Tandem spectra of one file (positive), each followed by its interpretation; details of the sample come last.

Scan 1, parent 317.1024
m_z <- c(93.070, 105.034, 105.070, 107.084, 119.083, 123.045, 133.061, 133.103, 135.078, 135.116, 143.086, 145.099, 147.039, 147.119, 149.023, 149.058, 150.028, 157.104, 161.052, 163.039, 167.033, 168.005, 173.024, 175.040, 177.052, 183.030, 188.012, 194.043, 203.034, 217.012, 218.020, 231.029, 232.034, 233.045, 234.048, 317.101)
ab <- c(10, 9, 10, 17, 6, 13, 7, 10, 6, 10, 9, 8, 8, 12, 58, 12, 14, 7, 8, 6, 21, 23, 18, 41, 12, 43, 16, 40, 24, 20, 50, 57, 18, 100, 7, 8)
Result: Tentatively Byakangelicol, COc1c2ccoc2c(OCC2OC2(C)C)c2oc(=O)ccc12 (C17H16O6, [M+H]+). Confidence 0.58. It comes off at 341 s.
Structure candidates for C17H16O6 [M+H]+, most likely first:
Byakangelicol, COc1c2ccoc2c(OCC2OC2(C)C)c2oc(=O)ccc12 0.58
COc1c2occc2c(OCC2OC2(C)C)c2ccc(=O)oc12 0.05
Isobyakangelicol, COc1c2ccoc2c(OCC(=O)C(C)C)c2oc(=O)ccc12 0.04
Apaensin, C=C(C)C(O)COc1c2ccoc2c(OC)c2oc(=O)ccc12 0.03
other 0.30
Assigned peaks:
317.101: C17H17O6+ (precursor)
233.045: C12H9O5+ (loss of C5H8O)
231.029: C12H7O5+ (loss of C5H10O)
218.020: C11H6O5+•
203.034: C11H7O4+ (loss of C6H10O2)
183.030: C8H7O5+ (loss of C9H10O)
175.040: C10H7O3+ (loss of C7H10O3)
168.005: C7H4O5+•
167.033: C8H7O4+ (loss of C9H10O2)
163.039: C9H7O3+ (loss of C8H10O3)
149.023: C8H5O3+ (loss of C9H12O3)
143.086: C11H11+ (loss of C6H6O6)
123.045: C7H7O2+ (loss of C10H10O4)
105.070: C8H9+
105.034: C7H5O+
93.070: C7H9+

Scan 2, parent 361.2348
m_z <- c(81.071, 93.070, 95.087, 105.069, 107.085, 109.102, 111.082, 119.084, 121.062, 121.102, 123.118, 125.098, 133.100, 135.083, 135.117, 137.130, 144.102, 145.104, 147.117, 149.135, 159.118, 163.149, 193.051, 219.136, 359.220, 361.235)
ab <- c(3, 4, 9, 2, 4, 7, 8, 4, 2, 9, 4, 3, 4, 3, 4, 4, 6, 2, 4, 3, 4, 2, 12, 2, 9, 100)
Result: C20H34NaO4+; most likely C20H34O4 as [M+Na]+. No structure assigned. It comes off at 341 s.

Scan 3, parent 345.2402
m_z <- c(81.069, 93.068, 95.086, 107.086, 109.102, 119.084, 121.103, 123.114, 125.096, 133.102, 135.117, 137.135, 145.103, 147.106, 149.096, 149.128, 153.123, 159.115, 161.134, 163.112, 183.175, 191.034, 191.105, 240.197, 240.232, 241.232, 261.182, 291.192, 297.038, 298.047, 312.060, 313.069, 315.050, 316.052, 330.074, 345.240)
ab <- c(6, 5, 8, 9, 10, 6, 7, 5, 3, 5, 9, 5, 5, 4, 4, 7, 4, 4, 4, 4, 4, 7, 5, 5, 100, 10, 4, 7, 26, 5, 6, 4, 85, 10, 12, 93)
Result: Low-mass fragments fit 135.117 C10H15+, 107.086 C8H11+. It comes off at 342 s.

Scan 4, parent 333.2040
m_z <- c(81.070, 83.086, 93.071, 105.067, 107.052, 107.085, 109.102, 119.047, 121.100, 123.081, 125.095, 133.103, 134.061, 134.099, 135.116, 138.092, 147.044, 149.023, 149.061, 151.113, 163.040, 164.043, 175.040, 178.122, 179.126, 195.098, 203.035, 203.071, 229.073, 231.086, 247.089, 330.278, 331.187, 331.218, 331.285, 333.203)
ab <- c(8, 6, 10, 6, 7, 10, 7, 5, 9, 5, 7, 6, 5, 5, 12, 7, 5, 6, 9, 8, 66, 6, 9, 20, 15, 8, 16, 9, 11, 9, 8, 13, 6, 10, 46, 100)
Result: Low-mass fragments fit 123.081 C8H11O+, 81.070 C6H9+. It comes off at 366 s.

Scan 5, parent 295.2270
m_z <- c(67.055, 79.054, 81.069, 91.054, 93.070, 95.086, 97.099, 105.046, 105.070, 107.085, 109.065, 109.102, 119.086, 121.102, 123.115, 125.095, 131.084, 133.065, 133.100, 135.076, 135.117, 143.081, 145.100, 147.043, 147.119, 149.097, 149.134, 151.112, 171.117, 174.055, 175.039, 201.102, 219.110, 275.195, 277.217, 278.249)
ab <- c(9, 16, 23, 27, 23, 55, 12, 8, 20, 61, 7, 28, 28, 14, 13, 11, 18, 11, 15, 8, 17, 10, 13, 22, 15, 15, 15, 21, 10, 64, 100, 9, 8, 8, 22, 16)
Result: The ion is C18H31O3+. Confidence 1.00. It comes off at 368 s.
Assigned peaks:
277.217: C18H29O2+ (loss of H2O)
151.112: C10H15O+ (loss of C8H16O2)
149.097: C10H13O+ (loss of C8H18O2)
145.100: C11H13+ (loss of C7H18O3)
135.117: C10H15+ (loss of C8H16O3)
133.065: C9H9O+ (loss of C9H22O2)
119.086: C9H11+ (loss of C9H20O3)
109.065: C7H9O+ (loss of C11H22O2)
107.085: C8H11+ (loss of C10H20O3)
105.070: C8H9+ (loss of C10H22O3)
95.086: C7H11+
93.070: C7H9+
91.054: C7H7+
81.069: C6H9+
79.054: C6H7+
67.055: C5H7+

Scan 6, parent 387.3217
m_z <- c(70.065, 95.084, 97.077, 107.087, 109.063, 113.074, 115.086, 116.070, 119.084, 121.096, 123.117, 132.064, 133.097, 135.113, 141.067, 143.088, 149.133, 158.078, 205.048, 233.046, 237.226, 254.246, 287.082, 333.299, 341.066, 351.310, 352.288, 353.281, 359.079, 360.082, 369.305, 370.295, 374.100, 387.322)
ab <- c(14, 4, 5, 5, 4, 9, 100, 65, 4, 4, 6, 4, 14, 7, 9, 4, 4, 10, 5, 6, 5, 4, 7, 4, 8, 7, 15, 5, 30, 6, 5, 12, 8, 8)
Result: [M+H]+ of C21H42N2O4; a weak lead is 3-hydroxyhexadecanoyl ornithine, CCCCCCCCCCCCCC(O)CC(=O)NC(CCCN)C(=O)O or something close to it. Class: Carboxylic acids and derivatives. Confidence 0.56. It comes off at 375 s.
Structure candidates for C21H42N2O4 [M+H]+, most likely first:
3-hydroxyhexadecanoyl ornithine, CCCCCCCCCCCCCC(O)CC(=O)NC(CCCN)C(=O)O 0.27
other 0.73
Assigned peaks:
387.322: C21H43N2O4+ (precursor)
370.295: C21H40NO4+ (loss of NH3)
353.281: C20H37N2O3+ (loss of CH6O)
149.133: C11H17+
141.067: C6H9N2O2+
135.113: C5H15N2O2+
133.097: C5H13N2O2+
123.117: C9H15+
116.070: C5H10NO2+
115.086: C5H11N2O+
97.077: C5H9N2+
70.065: C4H8N+

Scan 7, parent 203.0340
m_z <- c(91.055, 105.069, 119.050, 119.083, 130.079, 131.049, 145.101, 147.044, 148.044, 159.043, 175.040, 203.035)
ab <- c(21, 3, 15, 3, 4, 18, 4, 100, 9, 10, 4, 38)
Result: Ion formula probably C11H7O4+. This spectrum alone may not be enough to confirm it. Confidence 0.82. It comes off at 387 s.
Structure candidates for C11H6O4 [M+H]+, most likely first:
Xanthotoxol, O=c1ccc2cc3ccoc3c(O)c2o1 0.23
Bergaptol, O=c1ccc2c(O)c3ccoc3cc2o1 0.06
other 0.71
Assigned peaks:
203.035: C11H7O4+ (precursor)
159.043: C10H7O2+ (loss of CO2)
147.044: C9H7O2+ (loss of C2O2)
131.049: C9H7O+ (loss of C2O3)
119.050: C8H7O+ (loss of C3O3)

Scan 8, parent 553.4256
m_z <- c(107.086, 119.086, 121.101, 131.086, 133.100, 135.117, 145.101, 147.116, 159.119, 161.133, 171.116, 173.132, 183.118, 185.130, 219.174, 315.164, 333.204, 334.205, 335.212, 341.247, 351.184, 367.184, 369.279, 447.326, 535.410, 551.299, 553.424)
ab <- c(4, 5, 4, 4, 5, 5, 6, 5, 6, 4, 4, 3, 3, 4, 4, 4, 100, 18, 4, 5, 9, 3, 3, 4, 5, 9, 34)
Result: Ion formula probably C36H57O4+. It comes off at 405 s.

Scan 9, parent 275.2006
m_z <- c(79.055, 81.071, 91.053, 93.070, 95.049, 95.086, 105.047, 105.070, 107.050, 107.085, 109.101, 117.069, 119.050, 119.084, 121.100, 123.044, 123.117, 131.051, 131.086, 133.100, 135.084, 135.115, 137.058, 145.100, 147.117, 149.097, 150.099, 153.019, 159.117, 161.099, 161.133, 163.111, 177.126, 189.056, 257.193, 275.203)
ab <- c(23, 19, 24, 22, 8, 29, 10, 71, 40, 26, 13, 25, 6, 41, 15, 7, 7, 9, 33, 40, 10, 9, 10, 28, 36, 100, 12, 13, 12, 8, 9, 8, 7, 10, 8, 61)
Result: Low-mass fragments fit 159.117 C12H15+, 147.117 C11H15+, 131.086 C10H11+, 123.117 C9H15+, 123.044 C7H7O2+, 109.101 C8H13+, 107.085 C8H11+, 105.070 C8H9+, 95.049 C6H7O+, 93.070 C7H9+. It comes off at 417 s.

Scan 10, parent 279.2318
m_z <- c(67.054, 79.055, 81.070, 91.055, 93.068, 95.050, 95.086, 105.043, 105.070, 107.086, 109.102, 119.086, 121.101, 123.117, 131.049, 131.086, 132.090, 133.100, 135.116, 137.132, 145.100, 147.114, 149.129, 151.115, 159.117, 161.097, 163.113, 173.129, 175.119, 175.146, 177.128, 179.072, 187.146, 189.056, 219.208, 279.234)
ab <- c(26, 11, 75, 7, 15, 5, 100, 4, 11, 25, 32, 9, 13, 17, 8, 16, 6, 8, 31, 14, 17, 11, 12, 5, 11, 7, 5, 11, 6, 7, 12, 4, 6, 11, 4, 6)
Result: Probably FA 18:3, C18H30O2, as [M+H]+. Confidence 0.80. It comes off at 426 s.
Assigned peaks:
279.234: C18H31O2+ (precursor)
177.128: C12H17O+ (loss of C6H14O)
137.132: C10H17+ (loss of C8H14O2)
135.116: C10H15+ (loss of C8H16O2)
133.100: C10H13+ (loss of C8H18O2)
131.086: C10H11+ (loss of C8H20O2)
123.117: C9H15+ (loss of C9H16O2)
121.101: C9H13+ (loss of C9H18O2)
119.086: C9H11+ (loss of C9H20O2)
109.102: C8H13+ (loss of C10H18O2)
107.086: C8H11+ (loss of C10H20O2)
105.070: C8H9+ (loss of C10H22O2)
95.086: C7H11+ (loss of C11H20O2)
95.050: C6H7O+ (loss of C12H24O)
81.070: C6H9+ (loss of C12H22O2)
79.055: C6H7+
67.054: C5H7+

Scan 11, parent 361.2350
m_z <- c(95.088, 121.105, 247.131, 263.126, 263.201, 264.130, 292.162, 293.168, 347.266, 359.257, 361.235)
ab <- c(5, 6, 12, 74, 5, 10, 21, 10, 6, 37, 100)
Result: Ion formula probably C20H34NaO4+. Confidence 0.72. It comes off at 431 s.
Assigned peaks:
361.235: C20H34NaO4+ (precursor)
263.201: C17H27O2+ (loss of C3H7NaO2)
263.126: C13H20NaO4+ (loss of C7H14)
247.131: C13H20NaO3+ (loss of C7H14O)

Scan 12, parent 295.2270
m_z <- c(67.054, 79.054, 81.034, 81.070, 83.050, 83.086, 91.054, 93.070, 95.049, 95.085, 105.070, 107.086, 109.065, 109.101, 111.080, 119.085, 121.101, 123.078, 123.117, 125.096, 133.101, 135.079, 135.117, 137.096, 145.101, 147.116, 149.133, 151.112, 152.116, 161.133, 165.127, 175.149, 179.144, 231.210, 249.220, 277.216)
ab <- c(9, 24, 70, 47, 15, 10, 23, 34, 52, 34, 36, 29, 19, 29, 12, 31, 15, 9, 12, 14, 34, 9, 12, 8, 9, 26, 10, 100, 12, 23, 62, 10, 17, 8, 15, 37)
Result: Probably FA 18:3;O, C18H30O3, as [M+H]+. Confidence 0.70. It comes off at 439 s.
Assigned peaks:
277.216: C18H29O2+ (loss of H2O)
231.210: C17H27+ (loss of CH2O2 + H2O)
175.149: C13H19+ (loss of C5H12O3)
165.127: C11H17O+ (loss of C7H14O2)
161.133: C12H17+ (loss of C6H14O3)
151.112: C10H15O+ (loss of C8H16O2)
149.133: C11H17+ (loss of C7H14O3)
147.116: C11H15+ (loss of C7H16O3)
145.101: C11H13+ (loss of C7H18O3)
137.096: C9H13O+ (loss of C9H18O2)
135.117: C10H15+ (loss of C8H16O3)
133.101: C10H13+ (loss of C8H18O3)
125.096: C8H13O+ (loss of C10H18O2)
123.117: C9H15+ (loss of C9H16O3)
121.101: C9H13+ (loss of C9H18O3)
119.085: C9H11+ (loss of C9H20O3)
111.080: C7H11O+ (loss of C11H20O2)
109.101: C8H13+ (loss of C10H18O3)
109.065: C7H9O+ (loss of C11H22O2)
107.086: C8H11+ (loss of C10H20O3)
105.070: C8H9+ (loss of C10H22O3)
95.085: C7H11+
95.049: C6H7O+
93.070: C7H9+
91.054: C7H7+
83.086: C6H11+
83.050: C5H7O+
81.070: C6H9+
81.034: C5H5O+
79.054: C6H7+
67.054: C5H7+

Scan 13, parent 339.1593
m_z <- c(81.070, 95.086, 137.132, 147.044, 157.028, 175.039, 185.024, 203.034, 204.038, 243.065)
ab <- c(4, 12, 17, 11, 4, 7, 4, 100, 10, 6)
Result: [M+H]+ of C21H22O4; probably 8-geranyloxypsoralen, CC(C)=CCCC(C)=CCOc1c2occc2cc2ccc(=O)oc12 or a near isomer. Class: Coumarins and derivatives. Confidence 0.71. It comes off at 458 s.
Structure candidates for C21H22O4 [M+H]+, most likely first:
8-geranyloxypsoralen, CC(C)=CCCC(C)=CCOc1c2occc2cc2ccc(=O)oc12 0.26
CC1=C(COc2c3occc3cc3ccc(=O)oc23)CC(C)(C)CC1 0.08
other 0.66
Assigned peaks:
243.065: C14H11O4+ (loss of C7H12)
203.034: C11H7O4+ (loss of C10H16)
175.039: C10H7O3+ (loss of C11H16O)
147.044: C9H7O2+ (loss of C12H16O2)
137.132: C10H17+
95.086: C7H11+
81.070: C6H9+

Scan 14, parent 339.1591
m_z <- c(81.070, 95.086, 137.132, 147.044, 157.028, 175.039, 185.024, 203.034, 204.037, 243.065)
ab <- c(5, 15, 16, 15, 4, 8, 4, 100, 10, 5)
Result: [M+H]+ of C21H22O4; probably 8-geranyloxypsoralen, CC(C)=CCCC(C)=CCOc1c2occc2cc2ccc(=O)oc12 or a near isomer. Confidence 0.71. It comes off at 461 s.
Structure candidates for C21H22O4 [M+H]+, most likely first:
8-geranyloxypsoralen, CC(C)=CCCC(C)=CCOc1c2occc2cc2ccc(=O)oc12 0.26
CC1=C(COc2c3occc3cc3ccc(=O)oc23)CC(C)(C)CC1 0.08
other 0.66
Assigned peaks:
243.065: C14H11O4+ (loss of C7H12)
203.034: C11H7O4+ (loss of C10H16)
175.039: C10H7O3+ (loss of C11H16O)
147.044: C9H7O2+ (loss of C12H16O2)
137.132: C10H17+
95.086: C7H11+
81.070: C6H9+

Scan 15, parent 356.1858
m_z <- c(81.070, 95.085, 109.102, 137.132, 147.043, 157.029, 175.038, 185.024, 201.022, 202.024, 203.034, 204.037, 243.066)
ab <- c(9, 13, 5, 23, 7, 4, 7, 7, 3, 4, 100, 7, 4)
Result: Tentatively 8-geranyloxypsoralen, CC(C)=CCCC(C)=CCOc1c2occc2cc2ccc(=O)oc12 (C21H22O4, [M+NH4]+). Confidence 0.59. It comes off at 462 s.
Structure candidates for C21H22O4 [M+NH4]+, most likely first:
8-geranyloxypsoralen, CC(C)=CCCC(C)=CCOc1c2occc2cc2ccc(=O)oc12 0.59
Bergamottin, CC(C)=CCCC(C)=CCOc1c2ccoc2cc2oc(=O)ccc12 0.11
CC=C(C)CCC=C(C)COc1cc2cc3ccoc3cc2oc1=O 0.03
other 0.27
Assigned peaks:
203.034: C11H7O4+ (loss of C10H19N)
175.038: C10H7O3+ (loss of C11H19NO)
147.043: C9H7O2+
137.132: C10H17+
109.102: C8H13+
95.085: C7H11+
81.070: C6H9+

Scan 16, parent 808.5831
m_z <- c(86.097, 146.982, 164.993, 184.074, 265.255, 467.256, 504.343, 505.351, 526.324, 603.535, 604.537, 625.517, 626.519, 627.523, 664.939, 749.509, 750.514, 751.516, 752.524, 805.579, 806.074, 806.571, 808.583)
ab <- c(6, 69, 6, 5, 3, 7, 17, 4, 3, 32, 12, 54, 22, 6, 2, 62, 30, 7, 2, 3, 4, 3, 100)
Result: C44H84NNaO8P+; most likely C44H84NO8P as [M+Na]+. No structure assigned. Confidence 0.70. It comes off at 469 s.
Assigned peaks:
808.583: C44H84NNaO8P+ (precursor)
749.509: C41H75NaO8P+ (loss of C3H9N)
603.535: C39H71O4+
504.343: C24H52NNaO6P+
164.993: C2H7NaO5P+
146.982: C2H5NaO4P+
86.097: C5H12N+

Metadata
Source given for the study: food metagenome
MS platform: maXis
Study design: Global FoodOmics survey of fruit and vegetable metabolomes from many different foods, extracted with ethanol and profiled by untargeted LC-MS/MS. Each food item is a separate sample, with blanks and a standard mix as controls.
Run details: extract: ethanol; method: dilution 1x
Dataset: GFOP - Food - Plate16 fruit/veg
MassIVE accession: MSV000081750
